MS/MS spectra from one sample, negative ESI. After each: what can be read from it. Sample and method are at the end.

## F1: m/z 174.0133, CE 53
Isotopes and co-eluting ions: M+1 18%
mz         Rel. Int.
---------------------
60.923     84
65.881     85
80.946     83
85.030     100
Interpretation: Likely inorganic or metal-containing ion. (p = 0.65). Observed at 5.4 min.

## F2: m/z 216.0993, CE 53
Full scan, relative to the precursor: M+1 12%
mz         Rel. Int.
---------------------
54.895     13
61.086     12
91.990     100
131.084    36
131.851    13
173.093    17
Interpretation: Losses from the precursor: HNCO to 173.093. By mass alone: 173.093 C7H13N2O3-. Observed at 6.4 min.

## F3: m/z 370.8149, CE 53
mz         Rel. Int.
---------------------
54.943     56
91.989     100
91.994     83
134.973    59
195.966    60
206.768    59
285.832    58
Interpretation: Likely inorganic or metal-containing ion. (p = 0.65). Observed at 10.7 min.

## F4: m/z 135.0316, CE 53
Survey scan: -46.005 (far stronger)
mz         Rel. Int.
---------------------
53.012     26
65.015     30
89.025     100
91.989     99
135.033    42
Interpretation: Tentative composition C5H3N4O-. Observed at 7.4 min.

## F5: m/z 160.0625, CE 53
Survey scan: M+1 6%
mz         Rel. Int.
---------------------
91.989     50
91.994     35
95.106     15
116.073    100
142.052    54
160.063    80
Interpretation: Losses from the precursor: H2O to 142.052, CO2 to 116.073. Observed at 11.1 min.

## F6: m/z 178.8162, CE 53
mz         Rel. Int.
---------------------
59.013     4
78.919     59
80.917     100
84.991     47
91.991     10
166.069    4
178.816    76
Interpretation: Likely inorganic or metal-containing ion. (p = 0.80). Observed at 7.5 min.

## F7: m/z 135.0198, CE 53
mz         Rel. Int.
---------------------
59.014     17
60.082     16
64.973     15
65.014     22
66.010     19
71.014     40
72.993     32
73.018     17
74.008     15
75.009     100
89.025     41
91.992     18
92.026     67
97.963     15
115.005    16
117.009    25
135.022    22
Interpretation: By mass alone: 59.014 C2H3O2-. The spectrum may be mixed. Observed at 10.2 min.

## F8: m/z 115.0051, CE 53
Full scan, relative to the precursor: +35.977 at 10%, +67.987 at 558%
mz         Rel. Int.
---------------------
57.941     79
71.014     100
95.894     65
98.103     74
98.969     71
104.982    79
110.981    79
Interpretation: Likely inorganic or metal-containing ion. (p = 0.65). Observed at 9.4 min.

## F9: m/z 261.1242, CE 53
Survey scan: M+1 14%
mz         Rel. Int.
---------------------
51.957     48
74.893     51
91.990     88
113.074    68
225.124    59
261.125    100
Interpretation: Tentative composition C14H17N2O3-. Observed at 8.2 min.

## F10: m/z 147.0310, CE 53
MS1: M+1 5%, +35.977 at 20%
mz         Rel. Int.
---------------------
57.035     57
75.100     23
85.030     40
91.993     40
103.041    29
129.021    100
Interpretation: Losses from the precursor: H2O to 129.021, CO2 to 103.041. By mass alone: 85.030 C4H5O2-, 57.035 C3H5O-. Observed at 5.3 min.

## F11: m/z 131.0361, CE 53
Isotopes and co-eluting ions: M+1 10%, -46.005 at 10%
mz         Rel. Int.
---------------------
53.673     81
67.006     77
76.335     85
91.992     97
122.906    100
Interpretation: Tentative composition C6H3N4-. Some main peaks are unassigned, so the spectrum may be mixed. Observed at 4.6 min.

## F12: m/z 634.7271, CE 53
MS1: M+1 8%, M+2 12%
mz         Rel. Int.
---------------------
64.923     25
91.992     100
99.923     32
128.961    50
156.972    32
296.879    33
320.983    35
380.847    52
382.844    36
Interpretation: Likely inorganic or metal-containing ion. (p = 0.65). Observed at 10.7 min.

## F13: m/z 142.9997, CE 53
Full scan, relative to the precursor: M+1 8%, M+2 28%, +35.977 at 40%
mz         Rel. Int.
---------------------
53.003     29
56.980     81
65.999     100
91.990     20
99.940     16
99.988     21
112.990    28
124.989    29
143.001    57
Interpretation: Losses from the precursor: H2O to 124.989, CH2O to 112.990. Observed at 7.4 min.

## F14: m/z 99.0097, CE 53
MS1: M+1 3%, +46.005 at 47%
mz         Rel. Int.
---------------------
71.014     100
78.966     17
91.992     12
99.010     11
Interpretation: Tentative composition C4H3O3-. (p = 0.70). Observed at 7.6 min.
Assigned peaks: m/z 71.014 C3H3O2- loss of CO

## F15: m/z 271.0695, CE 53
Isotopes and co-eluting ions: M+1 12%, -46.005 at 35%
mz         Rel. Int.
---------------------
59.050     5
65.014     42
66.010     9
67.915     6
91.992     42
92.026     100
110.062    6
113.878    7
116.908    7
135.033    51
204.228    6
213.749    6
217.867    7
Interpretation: The ion at 135.033 would be the monomer if this is a proton-bound dimer. By mass alone: 110.062 C6H8NO-, 59.050 C3H7O-. Observed at 4.6 min.

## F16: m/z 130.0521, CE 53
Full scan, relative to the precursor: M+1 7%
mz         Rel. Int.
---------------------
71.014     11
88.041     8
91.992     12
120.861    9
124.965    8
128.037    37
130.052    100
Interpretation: Losses from the precursor: C2H2O to 88.041. By mass alone: 88.041 C3H6NO2-, 71.014 C3H3O2-. Observed at 11.0 min.

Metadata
MS platform: Thermo Q Exactive Orbitrap
Run type: pooled QC
Sample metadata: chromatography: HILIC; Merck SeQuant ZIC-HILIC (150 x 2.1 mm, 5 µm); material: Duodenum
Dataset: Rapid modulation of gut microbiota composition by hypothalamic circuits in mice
